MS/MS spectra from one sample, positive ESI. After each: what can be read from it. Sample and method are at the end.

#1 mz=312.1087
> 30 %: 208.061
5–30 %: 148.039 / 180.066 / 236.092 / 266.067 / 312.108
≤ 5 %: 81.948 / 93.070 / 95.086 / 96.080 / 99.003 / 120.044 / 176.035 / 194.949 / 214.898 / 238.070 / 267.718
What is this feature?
Best ion formula, uncertain: C14H18NO7+. It comes off at 4.3 min.
Peak formulas, by exact mass: 148.039 C8H6NO2+ (C6H12O5 lost); 180.066 C9H10NO3+ (C5H8O4 lost); 208.061 C10H10NO4+ (C4H8O3 lost); 236.092 C12H14NO4+ (C2H4O3 lost); 266.067 C12H12NO6+ (C2H6O lost); 312.108 precursor

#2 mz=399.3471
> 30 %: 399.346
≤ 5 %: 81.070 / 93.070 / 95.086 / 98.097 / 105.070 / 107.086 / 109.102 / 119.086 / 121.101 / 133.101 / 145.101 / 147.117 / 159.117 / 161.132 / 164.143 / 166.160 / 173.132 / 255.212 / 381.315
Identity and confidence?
Best ion formula, uncertain: C24H47O4+. The call may need more than this one scan. It comes off at 4.4 min.
Structure candidates for C24H46O4 [M+H]+, most likely first: Dilauroyl peroxide, CCCCCCCCCCCC(=O)OOC(=O)CCCCCCCCCCC, p=8%; 6-octadecoxy-6-oxohexanoic acid, CCCCCCCCCCCCCCCCCCOC(=O)CCCCC(=O)O, p=6%; 6-(16-methylheptadecoxy)-6-oxohexanoic acid, CC(C)CCCCCCCCCCCCCCCOC(=O)CCCCC(=O)O, p=5%; not listed, p=81%
Peak formulas, by exact mass: 81.070 C6H9+; 93.070 C7H9+; 95.086 C7H11+; 105.070 C8H9+; 107.086 C8H11+; 109.102 C8H13+; 119.086 C9H11+; 133.101 C10H13+; 145.101 C11H13+; 147.117 C11H15+; 159.117 C12H15+; 161.132 C12H17+; 173.132 C13H17+; 399.346 precursor

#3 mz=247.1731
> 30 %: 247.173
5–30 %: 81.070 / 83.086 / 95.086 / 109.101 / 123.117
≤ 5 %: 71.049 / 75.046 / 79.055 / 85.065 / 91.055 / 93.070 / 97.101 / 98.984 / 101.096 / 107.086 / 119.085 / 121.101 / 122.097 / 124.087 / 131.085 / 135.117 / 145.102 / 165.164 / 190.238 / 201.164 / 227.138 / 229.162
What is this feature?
Candidate ion formulas, none certain: C13H27O2S+ (score 0.86, explains 80%). Top candidate: [M+H]+ of C13H26O2S. Assuming C13H27O2S+: fragments: 229.162 C13H25OS+, 165.164 C12H21+, 123.117 C9H15+, 119.085 C9H11+, 109.101 C8H13+, 107.086 C8H11+, 101.096 C6H13O+, 97.101 C7H13+, 95.086 C7H11+, 93.070 C7H9+, 85.065 C5H9O+, 83.086 C6H11+, 81.070 C6H9+, 79.055 C6H7+, 71.049 C4H7O+. It comes off at 4.4 min.

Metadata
Listed for the study as a whole: Homo sapiens, Solanum lycopersicum
Instrument: Q Exactive
Extract: 70/30 methanol/water, SPE
Method: C18-polar chromatography, positive mode, Q Exactive
Material: mixture of extracts
Group: mixture percent fecal 1_fecal 2_tomato_serum: 50_50_0_0
Data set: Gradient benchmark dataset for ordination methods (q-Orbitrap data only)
